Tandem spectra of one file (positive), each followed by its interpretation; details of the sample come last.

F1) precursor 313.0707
267.0651	100	C16H11O4+ (loss of CH2O2)
295.0602	73	C17H11O5+ (loss of H2O)
313.0703	17	C17H13O6+ (precursor)
C17H13O6+; most likely C17H12O6 as [M+H]+. No structure assigned. Collision energy 27.5.

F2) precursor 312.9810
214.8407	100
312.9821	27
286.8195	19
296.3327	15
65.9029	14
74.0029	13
Likely inorganic or metal-containing ion. Collision energy 27.5.

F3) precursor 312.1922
312.1919	100	C15H26N3O4+ (precursor)
170.0925	62	C7H12N3O2+ (loss of C8H14O2)
84.0564	21	C3H6N3+
146.0926	8	C5H12N3O2+ (loss of C10H14O2)
87.0447	6	C4H7O2+
121.1014	4	C9H13+ (loss of C6H13N3O4)
93.0705	4	C7H9+
152.0820	2
294.1828	2
86.0607	2
C15H26N3O4+; most likely C15H25N3O4 as [M+H]+. No structure assigned. Collision energy 27.5.
Ranked candidates for C15H25N3O4 [M+H]+: CC1CCC(C)C1C(=O)NC1(NC(=O)C(N)CC(=O)O)CC1: 13%; other: 87%

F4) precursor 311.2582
270.2793	100
279.2324	97	C18H31O2+ (loss of CH4O)
81.0707	61	C6H9+
67.0550	50	C5H7+
109.1014	45	C8H13+
125.0965	41	C8H13O+ (loss of C11H22O2)
95.0860	41	C7H11+
71.0862	38	C5H11+
311.2612	36	C19H35O3+ (precursor)
107.0861	20	C8H11+
57.0707	19	C4H9+
69.0708	19	C5H9+
158.1538	17
97.1016	16	C7H13+
79.0549	16	C6H7+
203.1277	16
261.2217	15	C18H29O+ (loss of CH6O2)
121.1016	13	C9H13+ (loss of C10H22O3)
173.1334	12
55.0551	11	C4H7+
93.0704	11	C7H9+
135.1175	11	C10H15+ (loss of C9H20O3)
Ion formula C19H35O3+; adduct and structure open. Collision energy 27.5.

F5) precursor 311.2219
293.2099	100
209.1175	94	C12H17O3+ (loss of C6H14O)
275.2010	81	C18H27O2+ (loss of 2 H2O)
311.2238	62	C18H31O4+ (precursor)
95.0495	53	C6H7O+
83.0862	45	C6H11+
223.1333	40	C13H19O3+ (loss of C5H12O)
55.0551	38	C4H7+
107.0861	37	C8H11+
163.1117	34	C11H15O+ (loss of C7H16O3)
95.0860	34	C7H11+
81.0706	34	C6H9+
149.0960	34	C10H13O+ (loss of C8H18O3)
111.0443	33	C6H7O2+
121.1013	32	C9H13+ (loss of C9H18O4)
67.0551	32	C5H7+
97.1019	19	C7H13+
237.1124	19
93.0702	17	C7H9+
293.1784	16
145.1012	15	C11H13+ (loss of C7H18O4)
153.0542	13	C8H9O3+ (loss of C10H22O)
181.1237	12
135.1171	12	C10H15+ (loss of C8H16O4)
109.0652	11	C7H9O+
111.0814	11	C7H11O+
133.1018	11	C10H13+ (loss of C8H18O4)
119.0860	10	C9H11+ (loss of C9H20O4)
Ion formula C18H31O4+; adduct and structure open. Collision energy 27.5.

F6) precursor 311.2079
311.2079	100	C15H27N4O3+ (precursor)
240.1342	42	C11H18N3O3+ (loss of C4H9N)
84.0564	39	C3H6N3+
72.0816	38	C4H10N+
222.1249	5	C11H16N3O2+ (loss of C4H11NO)
294.1839	4
155.1295	3	C7H15N4+ (loss of C8H12O3)
194.1292	2	C10H16N3O+ (loss of C5H11NO2)
138.1024	2	C7H12N3+ (loss of C8H15NO3)
176.1183	2	C10H14N3+ (loss of C5H13NO3)
237.1317	2
178.1335	1
C15H27N4O3+; most likely C15H26N4O3 as [M+H]+. No structure assigned. Collision energy 27.5.

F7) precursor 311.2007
57.0707	100	C4H9+
149.0961	86	C10H13O+ (loss of C11H14O)
121.1013	73	C9H13+ (loss of C12H14O2)
119.0859	70	C9H11+ (loss of C12H16O2)
105.0704	68	C8H9+
116.0531	41
131.0859	39	C10H11+ (loss of C11H16O2)
67.0550	39	C5H7+
147.1170	38	C11H15+ (loss of C10H12O2)
145.1010	37	C11H13+ (loss of C10H14O2)
107.0861	35	C8H11+
81.0704	34	C6H9+
55.0552	33	C4H7+
93.0705	32	C7H9+
293.2114	32
109.1018	31	C8H13+
91.0546	28	C7H7+
83.0861	27	C6H11+
95.0499	27	C6H7O+
133.1013	27	C10H13+ (loss of C11H14O2)
95.0861	23	C7H11+
83.0497	21	C5H7O+
275.1985	19
157.1014	18	C12H13+ (loss of C9H14O2)
189.1274	17	C13H17O+ (loss of C8H10O)
279.1943	17
191.1437	17	C13H19O+ (loss of C8H8O)
143.0852	17	C11H11+ (loss of C10H16O2)
Ion formula probably C21H27O2+. Collision energy 27.5.

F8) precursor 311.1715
311.1712	100	C14H23N4O4+ (precursor)
252.1229	54	C13H18NO4+ (loss of CH5N3)
72.0816	17	C4H10N+
251.1391	13	C13H19N2O3+ (loss of CH4N2O)
114.1029	10	C5H12N3+ (loss of C9H11NO4)
115.0868	6	C5H11N2O+ (loss of C9H12N2O3)
234.1123	5	C13H16NO3+ (loss of CH7N3O)
163.0389	4	C9H7O3+ (loss of C5H16N4O)
206.1177	4	C12H16NO2+ (loss of C2H7N3O2)
70.0659	4	C4H8N+
97.0764	4	C5H9N2+
126.1028	4	C6H12N3+ (loss of C8H11NO4)
73.0656	4	C4H9O+
153.0549	4	C8H9O3+ (loss of C6H14N4O)
248.1395	3	C13H18N3O2+ (loss of CH5NO2)
149.0599	3	C9H9O2+ (loss of C5H14N4O2)
294.1442	3
192.0656	3	C10H10NO3+ (loss of C4H13N3O)
71.0498	3	C4H7O+
98.0604	3	C5H8NO+
137.0598	3	C8H9O2+ (loss of C6H14N4O2)
165.0545	2	C9H9O3+ (loss of C5H14N4O)
276.1338	2	C14H18N3O3+ (loss of H2O + NH3)
135.0439	2	C8H7O2+ (loss of C6H16N4O2)
131.1292	2
269.1497	2
123.0441	1
C14H23N4O4+; most likely C14H22N4O4 as [M+H]+. No structure assigned. Collision energy 27.5.
Ranked candidates for C14H22N4O4 [M+H]+: N=C(N)NCCCCNC(=O)C(O)Cc1ccc(O)c(O)c1 (in silico): 19%; other: 81%

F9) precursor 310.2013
86.0971	100	C5H12N+
310.2013	68	C17H28NO4+ (precursor)
264.1956	45	C16H26NO2+ (loss of CH2O2)
83.0499	39	C5H7O+
132.1021	29	C6H14NO2+ (loss of C11H14O2)
151.1119	19	C10H15O+ (loss of C7H13NO3)
137.0963	16	C9H13O+ (loss of C8H15NO3)
179.1067	13	C11H15O2+ (loss of C6H13NO2)
95.0497	10	C6H7O+
292.1898	9
123.1171	9	C9H15+ (loss of C8H13NO4)
109.1018	6	C8H13+
109.0651	5	C7H9O+
246.1862	4	C16H24NO+ (loss of CH2O2 + H2O)
69.0706	4	C5H9+
67.0549	3
C17H28NO4+; most likely C17H27NO4 as [M+H]+. No structure assigned. Class: Carboxylic acids and derivatives. Collision energy 27.5.

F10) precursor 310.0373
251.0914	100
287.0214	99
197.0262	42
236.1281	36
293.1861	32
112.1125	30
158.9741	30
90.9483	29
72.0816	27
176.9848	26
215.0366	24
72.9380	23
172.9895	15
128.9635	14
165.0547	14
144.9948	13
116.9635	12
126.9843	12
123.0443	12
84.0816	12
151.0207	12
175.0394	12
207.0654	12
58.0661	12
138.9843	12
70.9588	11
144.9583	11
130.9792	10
Probably not a sample metabolite as such: iron adduct ion, FeC12H16NO5+. Collision energy 27.5.

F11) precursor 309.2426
309.2426	100	C19H33O3+ (precursor)
71.0865	17	C5H11+
81.0706	17	C6H9+
291.2324	15	C19H31O2+ (loss of H2O)
107.0861	13	C8H11+
93.0704	12	C7H9+
165.1276	12	C11H17O+ (loss of C8H16O2)
95.0860	11	C7H11+
55.0551	10	C4H7+
69.0707	8	C5H9+
99.0811	5	C6H11O+
109.0654	5	C7H9O+
105.0702	4	C8H9+
67.0551	4	C5H7+
109.1018	4	C8H13+
193.1592	3	C13H21O+ (loss of C6H12O2)
161.1320	3	C12H17+ (loss of C7H16O3)
79.0550	3	C6H7+
149.1325	3	C11H17+ (loss of C8H16O3)
220.9868	3
97.1018	2	C7H13+
180.0059	2
204.9928	2
57.0706	2	C4H9+
125.9212	2
C19H33O3+; most likely C19H32O3 as [M+H]+. No structure assigned. Collision energy 27.5.
Ranked candidates for C19H32O3 [M+H]+: CCCCCc1cc(C)c(CCCCCCCCC(=O)O)o1: 30%; 8-(3,4-dimethyl-5-pentylfuran-2-yl)octanoic acid, CCCCCc1oc(CCCCCCCC(=O)O)c(C)c1C: 3%; other: 67%

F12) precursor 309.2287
309.2285	100	C16H29N4O2+ (precursor)
136.1122	39	C9H14N+ (loss of C7H15N3O2)
291.2179	20	C16H27N4O+ (loss of H2O)
143.1181	12	C7H15N2O+ (loss of C9H14N2O)
177.0549	8
72.0816	7	C4H10N+
221.0443	6
84.0814	5	C5H10N+
114.0918	5	C6H12NO+ (loss of C10H17N3O)
162.0314	3
292.1183	2
196.1450	2	C10H18N3O+ (loss of C6H11NO)
89.1077	1
70.0659	1
151.0391	1
163.0392	1
Ion formula probably C16H29N4O2+. Collision energy 27.5.

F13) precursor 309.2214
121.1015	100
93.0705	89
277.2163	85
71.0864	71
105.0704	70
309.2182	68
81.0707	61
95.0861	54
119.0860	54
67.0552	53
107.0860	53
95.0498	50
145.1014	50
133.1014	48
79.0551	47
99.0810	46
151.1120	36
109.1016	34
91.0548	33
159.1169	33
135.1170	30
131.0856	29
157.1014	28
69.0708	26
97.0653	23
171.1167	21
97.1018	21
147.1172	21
Small ions: 171.1167 C13H15+, 159.1169 C12H15+, 157.1014 C12H13+, 151.1120 C10H15O+, 147.1172 C11H15+, 145.1014 C11H13+, 135.1170 C10H15+, 133.1014 C10H13+, 131.0856 C10H11+, 121.1015 C9H13+, 119.0860 C9H11+, 109.1016 C8H13+, 107.0860 C8H11+, 105.0704 C8H9+, 99.0810 C6H11O+, 97.1018 C7H13+, 97.0653 C6H9O+, 95.0861 C7H11+, 95.0498 C6H7O+, 93.0705 C7H9+, 91.0548 C7H7+. No confident formula. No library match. Collision energy 27.5.

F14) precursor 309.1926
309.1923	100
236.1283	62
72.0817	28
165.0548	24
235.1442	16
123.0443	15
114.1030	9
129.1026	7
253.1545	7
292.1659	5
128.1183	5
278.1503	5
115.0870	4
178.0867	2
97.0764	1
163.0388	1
Small ions: 129.1026 C6H13N2O+, 128.1183 C6H14N3+, 115.0870 C5H11N2O+, 114.1030 C5H12N3+. No confident formula. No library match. Collision energy 27.5.

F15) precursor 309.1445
163.0390	100	C9H7O3+ (loss of C6H14N2O2)
309.1445	36	C15H21N2O5+ (precursor)
72.0816	20	C4H10N+
147.1130	20	C6H15N2O2+ (loss of C9H6O3)
130.0865	20	C6H12NO2+ (loss of C9H9NO3)
145.0286	7	C9H5O2+ (loss of C6H16N2O3)
84.0815	7	C5H10N+
234.1127	5	C13H16NO3+ (loss of C2H5NO2)
135.0442	4	C8H7O2+ (loss of C7H14N2O3)
114.1025	2
[M+H]+ of C15H20N2O5; best candidate, uncertain: Caffeoyl lysine, NC(CCCCNC(=O)C=Cc1ccc(O)c(O)c1)C(=O)O. Collision energy 27.5.
Ranked candidates for C15H20N2O5 [M+H]+: Caffeoyl lysine, NC(CCCCNC(=O)C=Cc1ccc(O)c(O)c1)C(=O)O: 54%; NCCCCC(NC(=O)C=Cc1ccc(O)c(O)c1)C(=O)O (in silico): 8%; other: 38%

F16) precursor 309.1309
309.1310	100	C14H22NaO6+ (precursor)
291.1950	8
81.0706	4	C6H9+
95.0859	3	C7H11+
93.0704	2	C7H9+
67.0550	2	C5H7+
107.0860	1	C8H11+
109.1019	1	C8H13+
273.1839	1
121.1014	1	C9H13+ (loss of C5H9NaO6)
123.0807	1	C8H11O+ (loss of C6H11NaO5)
125.0962	1	C8H13O+ (loss of C6H9NaO5)
133.1013	1	C10H13+ (loss of C4H9NaO6)
55.0551	1	C4H7+
79.0548	1	C6H7+
95.0499	1	C6H7O+
97.1018	1	C7H13+
165.1269	1	C11H17O+ (loss of C3H5NaO5)
69.0705	1	C5H9+
83.0861	1	C6H11+
105.0705	1	C8H9+
109.0654	1	C7H9O+
91.0552	1	C7H7+
163.1117	1	C11H15O+ (loss of C3H7NaO5)
193.1232	1	C12H17O2+ (loss of C2H5NaO4)
71.0860	1	C5H11+
119.0856	1	C9H11+ (loss of C5H11NaO6)
175.1109	1
Ion formula probably C14H22NaO6+. Collision energy 27.5.

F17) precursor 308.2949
308.2948	100	C20H38NO+ (precursor)
72.0452	85	C3H6NO+
69.0707	16	C5H9+
83.0863	12	C6H11+
114.0917	11	C6H12NO+ (loss of C14H26)
95.0861	10	C7H11+
55.0552	10	C4H7+
128.1076	9	C7H14NO+ (loss of C13H24)
81.0707	8	C6H9+
142.1229	7	C8H16NO+ (loss of C12H22)
109.1014	6	C8H13+ (loss of C12H25NO)
156.1384	5	C9H18NO+ (loss of C11H20)
67.0549	5	C5H7+
97.1017	5	C7H13+
100.0761	2
57.0707	2
170.1538	2
168.1387	2
A weak lead: FA 18:2 amide of dimethylamine, C20H37NO, [M+H]+. Collision energy 27.5.

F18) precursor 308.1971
220.0969	100	C12H14NO3+ (loss of C4H12N2)
308.1970	100	C16H26N3O3+ (precursor)
163.0390	97	C9H7O3+ (loss of C7H19N3)
72.0816	75	C4H10N+
291.1703	23	C16H23N2O3+ (loss of NH3)
129.1387	14	C7H17N2+ (loss of C9H9NO3)
237.1232	13	C12H17N2O3+ (loss of C4H9N)
75.0925	9	C3H11N2+
112.1125	8	C7H14N+ (loss of C9H12N2O3)
145.0284	5	C9H5O2+ (loss of C7H21N3O)
58.0660	3
135.0446	3
[M+H]+ of C16H25N3O3; best candidate, uncertain: N-caffeoylspermidine, NCCCCNCCCNC(=O)C=Cc1ccc(O)c(O)c1. Collision energy 27.5.
Ranked candidates for C16H25N3O3 [M+H]+: N-caffeoylspermidine, NCCCCNCCCNC(=O)C=Cc1ccc(O)c(O)c1: 54%; NCCCNCCCCNC(=O)C=Cc1ccc(O)c(O)c1 (in silico): 4%; other: 42%

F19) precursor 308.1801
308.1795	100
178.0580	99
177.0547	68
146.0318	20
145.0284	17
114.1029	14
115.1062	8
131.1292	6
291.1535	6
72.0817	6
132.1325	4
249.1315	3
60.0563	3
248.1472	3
Small ions: 131.1292 C5H15N4+, 114.1029 C5H12N3+. No confident formula. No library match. Collision energy 27.5.

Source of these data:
Species named by the depositors: Selaginella moellendorffii
Acquired on: Q Exactive
Title: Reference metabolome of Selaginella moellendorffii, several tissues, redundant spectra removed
